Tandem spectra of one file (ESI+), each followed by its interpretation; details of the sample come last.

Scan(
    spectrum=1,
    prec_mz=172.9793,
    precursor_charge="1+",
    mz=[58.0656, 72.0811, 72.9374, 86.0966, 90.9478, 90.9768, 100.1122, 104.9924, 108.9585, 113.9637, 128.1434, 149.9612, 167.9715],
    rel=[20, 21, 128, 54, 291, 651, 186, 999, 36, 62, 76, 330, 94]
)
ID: No confident formula. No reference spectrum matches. Retention time: 0.6 min.

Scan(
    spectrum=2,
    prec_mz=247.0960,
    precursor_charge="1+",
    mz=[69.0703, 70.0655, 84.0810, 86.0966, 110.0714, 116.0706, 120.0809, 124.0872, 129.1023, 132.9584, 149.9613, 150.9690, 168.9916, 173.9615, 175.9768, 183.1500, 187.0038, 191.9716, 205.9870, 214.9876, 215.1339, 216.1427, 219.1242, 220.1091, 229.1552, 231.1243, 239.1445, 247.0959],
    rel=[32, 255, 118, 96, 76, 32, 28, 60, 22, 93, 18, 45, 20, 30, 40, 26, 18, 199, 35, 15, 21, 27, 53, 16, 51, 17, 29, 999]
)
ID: No confident formula. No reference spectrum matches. Retention time: 0.6 min.

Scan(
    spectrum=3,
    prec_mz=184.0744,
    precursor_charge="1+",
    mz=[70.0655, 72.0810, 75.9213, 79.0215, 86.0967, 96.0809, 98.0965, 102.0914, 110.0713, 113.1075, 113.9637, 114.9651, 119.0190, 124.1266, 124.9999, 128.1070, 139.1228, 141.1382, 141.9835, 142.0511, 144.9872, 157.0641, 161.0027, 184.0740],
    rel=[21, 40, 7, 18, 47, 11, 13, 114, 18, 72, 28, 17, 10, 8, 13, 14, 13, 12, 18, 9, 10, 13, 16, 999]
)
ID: Tentative composition C5H15NO4P+. Retention time: 0.7 min.

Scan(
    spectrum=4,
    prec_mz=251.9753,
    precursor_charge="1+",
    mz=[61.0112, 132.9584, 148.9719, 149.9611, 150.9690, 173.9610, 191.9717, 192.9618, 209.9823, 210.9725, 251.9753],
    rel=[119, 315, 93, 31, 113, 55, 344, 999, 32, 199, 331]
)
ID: Likely inorganic or metal-containing ion. Retention time: 0.7 min.

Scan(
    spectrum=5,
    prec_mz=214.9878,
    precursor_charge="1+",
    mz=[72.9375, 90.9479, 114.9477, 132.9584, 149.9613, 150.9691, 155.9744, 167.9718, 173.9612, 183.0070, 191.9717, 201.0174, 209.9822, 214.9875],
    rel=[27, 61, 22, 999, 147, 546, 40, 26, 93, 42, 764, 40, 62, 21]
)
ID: Likely inorganic or metal-containing ion. Retention time: 0.7 min.

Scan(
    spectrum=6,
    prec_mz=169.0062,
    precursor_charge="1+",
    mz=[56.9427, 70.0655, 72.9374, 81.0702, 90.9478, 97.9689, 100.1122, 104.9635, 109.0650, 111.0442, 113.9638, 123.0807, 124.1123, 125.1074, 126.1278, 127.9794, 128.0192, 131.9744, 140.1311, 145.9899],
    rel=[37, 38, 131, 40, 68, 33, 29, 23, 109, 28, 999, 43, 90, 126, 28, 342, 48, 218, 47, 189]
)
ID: Probably not a sample metabolite as such: iron adduct ion, FeC5H9N2O+. Retention time: 0.7 min.

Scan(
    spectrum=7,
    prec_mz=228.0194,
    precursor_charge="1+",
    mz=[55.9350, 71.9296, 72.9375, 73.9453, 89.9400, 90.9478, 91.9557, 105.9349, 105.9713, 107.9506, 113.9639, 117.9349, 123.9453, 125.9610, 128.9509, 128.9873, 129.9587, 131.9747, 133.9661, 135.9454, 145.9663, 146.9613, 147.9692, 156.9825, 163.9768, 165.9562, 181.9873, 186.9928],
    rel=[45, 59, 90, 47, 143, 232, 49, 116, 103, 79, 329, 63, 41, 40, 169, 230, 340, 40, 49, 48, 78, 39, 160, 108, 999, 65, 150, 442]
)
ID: Likely inorganic or metal-containing ion. Retention time: 0.7 min.

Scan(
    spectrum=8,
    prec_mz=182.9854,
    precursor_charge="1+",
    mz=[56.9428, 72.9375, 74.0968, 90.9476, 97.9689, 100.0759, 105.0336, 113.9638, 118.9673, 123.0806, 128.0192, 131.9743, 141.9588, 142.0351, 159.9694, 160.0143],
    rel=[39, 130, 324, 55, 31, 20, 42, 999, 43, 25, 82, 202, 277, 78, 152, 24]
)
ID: Likely inorganic or metal-containing ion. Retention time: 0.7 min.

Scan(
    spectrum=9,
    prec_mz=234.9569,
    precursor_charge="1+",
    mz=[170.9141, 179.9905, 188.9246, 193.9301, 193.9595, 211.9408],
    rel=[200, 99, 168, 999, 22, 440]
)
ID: Likely inorganic or metal-containing ion. Retention time: 0.7 min.

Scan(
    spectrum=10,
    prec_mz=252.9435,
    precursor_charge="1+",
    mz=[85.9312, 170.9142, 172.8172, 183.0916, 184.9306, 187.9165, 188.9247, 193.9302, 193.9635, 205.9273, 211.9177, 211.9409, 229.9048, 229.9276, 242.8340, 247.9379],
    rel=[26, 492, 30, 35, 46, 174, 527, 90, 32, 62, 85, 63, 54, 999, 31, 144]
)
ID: Likely inorganic or metal-containing ion. Retention time: 0.7 min.

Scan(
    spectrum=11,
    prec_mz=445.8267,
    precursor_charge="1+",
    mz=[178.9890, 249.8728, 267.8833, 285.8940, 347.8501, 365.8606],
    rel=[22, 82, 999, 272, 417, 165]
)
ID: Likely inorganic or metal-containing ion. Retention time: 0.8 min.

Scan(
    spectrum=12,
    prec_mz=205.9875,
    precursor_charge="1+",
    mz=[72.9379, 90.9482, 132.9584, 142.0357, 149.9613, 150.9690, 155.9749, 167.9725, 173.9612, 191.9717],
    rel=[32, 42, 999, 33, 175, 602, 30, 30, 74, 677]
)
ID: Likely inorganic or metal-containing ion. Retention time: 0.8 min.

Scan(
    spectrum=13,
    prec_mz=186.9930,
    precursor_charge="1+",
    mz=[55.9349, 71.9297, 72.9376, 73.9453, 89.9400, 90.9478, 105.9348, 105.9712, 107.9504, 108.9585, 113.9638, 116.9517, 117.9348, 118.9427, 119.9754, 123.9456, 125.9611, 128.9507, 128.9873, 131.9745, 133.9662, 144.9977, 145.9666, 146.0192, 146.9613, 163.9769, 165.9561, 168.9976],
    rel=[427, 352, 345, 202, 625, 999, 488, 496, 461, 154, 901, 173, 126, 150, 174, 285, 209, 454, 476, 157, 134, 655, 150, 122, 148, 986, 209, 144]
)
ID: Likely inorganic or metal-containing ion. Retention time: 0.9 min.

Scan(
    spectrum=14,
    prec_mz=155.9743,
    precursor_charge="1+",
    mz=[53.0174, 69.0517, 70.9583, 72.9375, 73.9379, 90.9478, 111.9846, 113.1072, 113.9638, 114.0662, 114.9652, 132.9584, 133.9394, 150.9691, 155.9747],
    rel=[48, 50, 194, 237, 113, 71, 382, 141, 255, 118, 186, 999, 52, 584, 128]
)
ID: Likely inorganic or metal-containing ion. Retention time: 0.9 min.

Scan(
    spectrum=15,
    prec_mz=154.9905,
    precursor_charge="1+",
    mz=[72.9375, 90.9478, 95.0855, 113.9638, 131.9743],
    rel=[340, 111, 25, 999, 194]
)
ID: Likely inorganic or metal-containing ion. Retention time: 1.1 min.

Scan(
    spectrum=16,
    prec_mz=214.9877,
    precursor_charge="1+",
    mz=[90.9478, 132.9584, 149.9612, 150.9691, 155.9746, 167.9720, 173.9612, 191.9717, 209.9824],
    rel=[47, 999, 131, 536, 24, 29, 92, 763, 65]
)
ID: Likely inorganic or metal-containing ion. Retention time: 1.1 min.

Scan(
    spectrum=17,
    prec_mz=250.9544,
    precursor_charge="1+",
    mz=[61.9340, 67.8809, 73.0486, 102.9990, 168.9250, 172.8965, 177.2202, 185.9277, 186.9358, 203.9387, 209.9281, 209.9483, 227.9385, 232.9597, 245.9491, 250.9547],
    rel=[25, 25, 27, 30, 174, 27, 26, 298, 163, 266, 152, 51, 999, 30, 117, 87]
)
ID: Likely inorganic or metal-containing ion. Retention time: 1.1 min.

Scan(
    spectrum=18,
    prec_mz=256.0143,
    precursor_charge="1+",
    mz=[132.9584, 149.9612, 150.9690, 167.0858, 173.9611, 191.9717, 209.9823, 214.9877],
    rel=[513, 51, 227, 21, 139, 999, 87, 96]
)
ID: Likely inorganic or metal-containing ion. Retention time: 1.2 min.

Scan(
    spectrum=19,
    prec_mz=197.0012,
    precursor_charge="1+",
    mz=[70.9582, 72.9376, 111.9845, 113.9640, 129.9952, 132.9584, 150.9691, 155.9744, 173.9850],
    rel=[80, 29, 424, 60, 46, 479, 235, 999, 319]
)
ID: Likely inorganic or metal-containing ion. Retention time: 1.2 min.

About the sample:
Organism: Akkermansia muciniphila
Instrument: Q Exactive
Extract: methanol-water 4:1
Material: bacterial culture
Medium: PBS 1x enriched with chemical compounds
Method: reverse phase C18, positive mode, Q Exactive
Time: 120 h
Setting: anaerobic
Data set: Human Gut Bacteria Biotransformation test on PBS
Keywords: Anaerobic bacteria, Human gut microbiome, Biotransformation
